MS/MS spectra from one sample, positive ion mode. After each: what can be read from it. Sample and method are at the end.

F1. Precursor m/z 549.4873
549.4896 100 precursor
102.1285 53
95.0863 28 C7H11+
81.0708 24 C6H9+
88.1129 20
71.0865 20 C5H11+
69.0708 20 C5H9+
57.0709 20 C4H9+
67.0552 18 C5H7+
83.0864 17 C6H11+
109.1018 13 C8H13+
85.1021 11 C6H13+
97.1020 11 C7H13+
103.1318 8
121.1017 7 C9H13+
55.0552 6 C4H7+
135.1170 6 C10H15+
79.0555 5 C6H7+
123.1171 5 C9H15+
61.0550 5
91.9323 5
107.0861 4 C8H11+
93.0706 4 C7H9+
111.1175 4 C8H15+
137.1329 2
239.2379 2
149.1328 2
59.0612 2
211.2060 2
60.0816 2
265.2526 2
61.0520 1
89.1163 1
96.0896 1
-> The ion is C35H65O4+. Confidence 1.00. It comes off at 987 s.

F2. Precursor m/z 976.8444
81.0707 100 C6H9+
95.0863 95 C7H11+
93.0706 51 C7H9+
603.5372 50 C39H71O4+
676.4733 49
109.1018 47 C8H13+
69.0708 46 C5H9+
91.0550 43 C7H7+
83.0864 41 C6H11+
118.1234 40
677.4615 37
121.1017 34 C9H13+
79.0551 33 C6H7+
107.0862 33 C8H11+
97.1021 30 C7H13+
604.5407 30
105.0706 28 C8H9+
135.1176 27 C10H15+
675.4603 23
119.0864 23 C9H11+
940.8047 22
939.8026 21
131.0859 18 C10H11+
627.5392 18 C41H71O4+
123.1173 16 C9H15+
88.1128 16
605.5424 15
71.0862 14 C5H11+
117.0705 13 C9H9+
678.4738 13
655.5494 13
133.1014 12 C10H13+
628.5358 12 C40H70NO4+
905.7580 12 C58H99NO6+•
163.1483 11 C12H19+
907.7566 11
-> Tentative composition C63H110NO6+. Confidence 0.74. It comes off at 987 s.

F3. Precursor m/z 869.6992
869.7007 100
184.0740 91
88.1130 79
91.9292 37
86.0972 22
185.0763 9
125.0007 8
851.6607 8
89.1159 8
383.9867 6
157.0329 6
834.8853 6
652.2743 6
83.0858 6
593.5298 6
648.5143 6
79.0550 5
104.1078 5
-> Fragments with one fitting formula: 104.1078 C5H14NO+, 88.1130 C5H14N+, 86.0972 C5H12N+, 83.0858 C6H11+, 79.0550 C6H7+. No confident formula. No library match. It comes off at 987 s.

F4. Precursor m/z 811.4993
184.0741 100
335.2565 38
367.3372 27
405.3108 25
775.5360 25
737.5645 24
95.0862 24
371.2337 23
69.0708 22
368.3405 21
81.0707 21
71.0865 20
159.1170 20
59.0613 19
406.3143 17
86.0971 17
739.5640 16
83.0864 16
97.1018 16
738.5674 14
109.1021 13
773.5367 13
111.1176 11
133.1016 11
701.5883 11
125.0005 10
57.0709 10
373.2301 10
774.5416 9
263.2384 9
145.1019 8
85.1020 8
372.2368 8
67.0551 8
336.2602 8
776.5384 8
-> Fragments with one fitting formula: 145.1019 C11H13+, 133.1016 C10H13+, 111.1176 C8H15+, 109.1021 C8H13+, 97.1018 C7H13+, 95.0862 C7H11+, 86.0971 C5H12N+, 85.1020 C6H13+, 83.0864 C6H11+, 81.0707 C6H9+, 71.0865 C5H11+, 69.0708 C5H9+, 67.0551 C5H7+, 59.0613 C2H7N2+, 57.0709 C4H9+. No confident formula. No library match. It comes off at 988 s.

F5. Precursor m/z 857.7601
81.0708 100 C6H9+
601.5206 96 C39H69O4+
95.0864 87 C7H11+
857.7593 86 precursor
67.0552 63 C5H7+
69.0708 56 C5H9+
109.1019 54 C8H13+
83.0864 44 C6H11+
71.0864 40 C5H11+
97.1019 34 C7H13+
575.5038 29 C37H67O4+
121.1018 29 C9H13+
123.1176 28 C9H15+
93.0706 27 C7H9+
313.2738 25 C19H37O3+
135.1171 24 C10H15+
85.1020 23 C6H13+
602.5256 22
79.0551 22 C6H7+
107.0864 21 C8H11+
527.4855 21 C36H63O2+
577.5192 15 C37H69O4+
184.0738 15
149.1327 14 C11H17+
105.0705 14 C8H9+
91.0547 13 C7H7+
145.1017 12 C11H13+
133.1015 11 C10H13+
119.0861 11 C9H11+
576.5046 11
839.7499 10 C55H99O5+ (H2O lost)
545.4946 10 C36H65O3+
603.5348 6 C39H71O4+
137.1328 6 C10H17+
161.1329 5 C12H17+
263.2370 5 C18H31O+
-> C55H101O6+; most likely C55H100O6 as [M+H]+. No structure assigned. Confidence 0.84. It comes off at 989 s.

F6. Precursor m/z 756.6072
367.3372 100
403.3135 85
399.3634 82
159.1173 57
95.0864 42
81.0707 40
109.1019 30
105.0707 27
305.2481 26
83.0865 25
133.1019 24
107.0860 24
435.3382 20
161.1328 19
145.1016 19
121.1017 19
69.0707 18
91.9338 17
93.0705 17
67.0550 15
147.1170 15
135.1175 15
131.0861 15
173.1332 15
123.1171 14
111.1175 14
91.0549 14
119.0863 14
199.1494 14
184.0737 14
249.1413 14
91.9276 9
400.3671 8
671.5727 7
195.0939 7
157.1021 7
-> Fragments with one fitting formula: 157.1021 C12H13+, 135.1175 C10H15+, 133.1019 C10H13+, 131.0861 C10H11+, 121.1017 C9H13+, 119.0863 C9H11+, 111.1175 C8H15+, 109.1019 C8H13+, 107.0860 C8H11+, 105.0707 C8H9+, 95.0864 C7H11+, 93.0705 C7H9+, 91.0549 C7H7+, 83.0865 C6H11+, 81.0707 C6H9+, 69.0707 C5H9+, 67.0550 C5H7+. Ranked ion formulas (unconfirmed): C47H83NO4P+ (score 0.09, explains 96%). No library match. It comes off at 990 s.

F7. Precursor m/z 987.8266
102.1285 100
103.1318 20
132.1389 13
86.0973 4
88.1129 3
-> Fragments with one fitting formula: 132.1389 C7H18NO+, 102.1285 C6H16N+. No confident formula. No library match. It comes off at 990 s.

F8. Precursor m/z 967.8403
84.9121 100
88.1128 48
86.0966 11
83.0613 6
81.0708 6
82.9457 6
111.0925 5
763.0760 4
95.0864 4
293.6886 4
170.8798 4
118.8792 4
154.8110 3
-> Tentative composition C61H111N2O6+. This ion alone may not settle the call. Some main peaks are unassigned, so the spectrum may be mixed. It comes off at 992 s.

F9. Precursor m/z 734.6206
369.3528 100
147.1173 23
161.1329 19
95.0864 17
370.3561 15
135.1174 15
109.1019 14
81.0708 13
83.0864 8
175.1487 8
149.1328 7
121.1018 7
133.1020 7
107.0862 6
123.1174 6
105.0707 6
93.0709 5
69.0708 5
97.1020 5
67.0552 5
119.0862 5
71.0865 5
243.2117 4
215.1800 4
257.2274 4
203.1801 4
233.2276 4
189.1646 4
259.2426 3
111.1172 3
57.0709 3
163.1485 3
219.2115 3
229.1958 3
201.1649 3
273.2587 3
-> Fragments with one fitting formula: 135.1174 C10H15+, 133.1020 C10H13+, 123.1174 C9H15+, 121.1018 C9H13+, 109.1019 C8H13+, 107.0862 C8H11+, 105.0707 C8H9+, 97.1020 C7H13+, 95.0864 C7H11+, 93.0709 C7H9+, 83.0864 C6H11+, 81.0708 C6H9+, 69.0708 C5H9+. No confident formula. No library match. It comes off at 993 s.

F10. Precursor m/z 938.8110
81.0709 100 C6H9+
95.0864 95 C7H11+
80.9488 85
67.0552 75 C5H7+
617.5527 74 C40H73O4+
91.0551 63 C7H7+
880.7447 57 C56H98NO6+ (C4H10 lost)
93.0708 54 C7H9+
879.7443 53 C57H99O6+ (C3H9N lost)
69.0709 52 C5H9+
264.2694 48 C18H34N+
639.5361 48 C42H71O4+
121.1018 43 C9H13+
109.1020 42 C8H13+
83.0864 41 C6H11+
79.0552 39 C6H7+
105.0708 38 C8H9+
591.5339 35
97.1018 35 C7H13+
119.0861 35 C9H11+
651.5412 29 C43H71O4+
131.0867 27 C10H11+
135.1172 26 C10H15+
71.0863 26 C5H11+
203.1801 26 C15H23+
82.9457 23
133.1018 23 C10H13+
107.0862 23 C8H11+
117.0706 22 C9H9+
881.7482 21
265.2726 20
618.5551 20
287.2372 19 C20H31O+
85.1019 19 C6H13+
145.1016 18 C11H13+
625.5175 16
-> Tentative composition C60H108NO6+. Confidence 0.58. It comes off at 993 s.

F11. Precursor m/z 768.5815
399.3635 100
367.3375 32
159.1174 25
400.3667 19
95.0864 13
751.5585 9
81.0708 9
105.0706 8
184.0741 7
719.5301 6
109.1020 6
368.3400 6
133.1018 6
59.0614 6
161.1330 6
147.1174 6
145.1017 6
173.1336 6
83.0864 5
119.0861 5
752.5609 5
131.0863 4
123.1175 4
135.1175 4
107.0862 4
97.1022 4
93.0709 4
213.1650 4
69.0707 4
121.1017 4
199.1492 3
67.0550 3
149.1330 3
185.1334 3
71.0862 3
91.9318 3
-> Fragments with one fitting formula: 173.1336 C13H17+, 159.1174 C12H15+, 147.1174 C11H15+, 145.1017 C11H13+, 133.1018 C10H13+, 109.1020 C8H13+, 105.0706 C8H9+, 95.0864 C7H11+, 83.0864 C6H11+, 81.0708 C6H9+, 59.0614 C2H7N2+. No confident formula. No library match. It comes off at 994 s.

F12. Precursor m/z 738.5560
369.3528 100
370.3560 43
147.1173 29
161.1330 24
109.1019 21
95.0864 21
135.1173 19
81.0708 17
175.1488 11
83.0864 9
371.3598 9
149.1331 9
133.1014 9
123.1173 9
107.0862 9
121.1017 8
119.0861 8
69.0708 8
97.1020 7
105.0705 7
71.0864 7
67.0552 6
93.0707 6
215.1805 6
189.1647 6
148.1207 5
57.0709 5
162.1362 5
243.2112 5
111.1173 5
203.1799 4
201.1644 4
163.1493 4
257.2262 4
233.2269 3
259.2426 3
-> Fragments with one fitting formula: 149.1331 C11H17+, 135.1173 C10H15+, 123.1173 C9H15+, 121.1017 C9H13+, 119.0861 C9H11+, 109.1019 C8H13+, 107.0862 C8H11+, 105.0705 C8H9+, 97.1020 C7H13+, 95.0864 C7H11+, 93.0707 C7H9+, 83.0864 C6H11+, 81.0708 C6H9+, 71.0864 C5H11+, 69.0708 C5H9+, 67.0552 C5H7+, 57.0709 C4H9+. No confident formula. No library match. It comes off at 994 s.

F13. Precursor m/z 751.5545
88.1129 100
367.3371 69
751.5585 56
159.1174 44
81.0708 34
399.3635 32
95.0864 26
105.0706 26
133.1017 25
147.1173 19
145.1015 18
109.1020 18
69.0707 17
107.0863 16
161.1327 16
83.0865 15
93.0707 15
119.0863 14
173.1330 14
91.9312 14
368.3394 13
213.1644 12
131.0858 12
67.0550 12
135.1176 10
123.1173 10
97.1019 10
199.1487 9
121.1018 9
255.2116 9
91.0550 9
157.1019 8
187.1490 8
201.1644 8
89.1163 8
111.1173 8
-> Fragments with one fitting formula: 159.1174 C12H15+, 157.1019 C12H13+, 135.1176 C10H15+, 133.1017 C10H13+, 123.1173 C9H15+, 121.1018 C9H13+, 119.0863 C9H11+, 111.1173 C8H15+, 109.1020 C8H13+, 107.0863 C8H11+, 105.0706 C8H9+, 97.1019 C7H13+, 95.0864 C7H11+, 93.0707 C7H9+, 91.0550 C7H7+, 88.1129 C5H14N+, 83.0865 C6H11+, 81.0708 C6H9+, 69.0707 C5H9+, 67.0550 C5H7+. No confident formula. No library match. It comes off at 995 s.

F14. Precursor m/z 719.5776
719.5764 100 precursor
351.2309 28 C22H32NaO2+
367.3367 17
95.0864 11 C7H11+
81.0708 8 C6H9+
147.1176 8 C11H15+
159.1172 7 C12H15+
161.1329 7 C12H17+
109.1019 6 C8H13+
135.1170 5 C10H15+
105.0706 5 C8H9+
79.9541 5
69.0708 4 C5H9+
67.0551 4 C5H7+
119.0861 4 C9H11+
83.0864 4 C6H11+
352.2351 4
121.1019 3 C9H13+
93.0706 3 C7H9+
107.0863 3 C8H11+
133.1018 3 C10H13+
71.0863 3 C5H11+
184.0738 3
175.1492 3 C13H19+
149.1330 3 C11H17+
173.1328 3 C13H17+
111.1173 3 C8H15+
369.3555 2 C27H45+
368.3420 2
91.0549 1 C7H7+
123.1175 1 C9H15+
131.0861 1 C10H11+
97.1019 1 C7H13+
80.0651 1
371.3600 1
145.1022 1 C11H13+
-> Probably CE 22:6, C49H76O2, as [M+Na]+. Confidence 0.80. It comes off at 995 s.

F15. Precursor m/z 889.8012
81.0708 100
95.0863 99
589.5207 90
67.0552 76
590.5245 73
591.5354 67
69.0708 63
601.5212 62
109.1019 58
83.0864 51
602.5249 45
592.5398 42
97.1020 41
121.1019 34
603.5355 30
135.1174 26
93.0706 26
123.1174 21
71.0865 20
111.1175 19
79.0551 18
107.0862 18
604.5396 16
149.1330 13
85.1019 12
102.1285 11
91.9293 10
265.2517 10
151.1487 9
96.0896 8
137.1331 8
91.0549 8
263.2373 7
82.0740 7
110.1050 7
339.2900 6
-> Tentative composition C56H106NO6+. It comes off at 996 s.

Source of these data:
Organism: Homo sapiens
MS platform: Q-Exactive
Preparation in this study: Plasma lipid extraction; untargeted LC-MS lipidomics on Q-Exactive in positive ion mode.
Method: positive mode LC-MS, Q-Exactive
Material: plasma
Clinical group: normal control
Project: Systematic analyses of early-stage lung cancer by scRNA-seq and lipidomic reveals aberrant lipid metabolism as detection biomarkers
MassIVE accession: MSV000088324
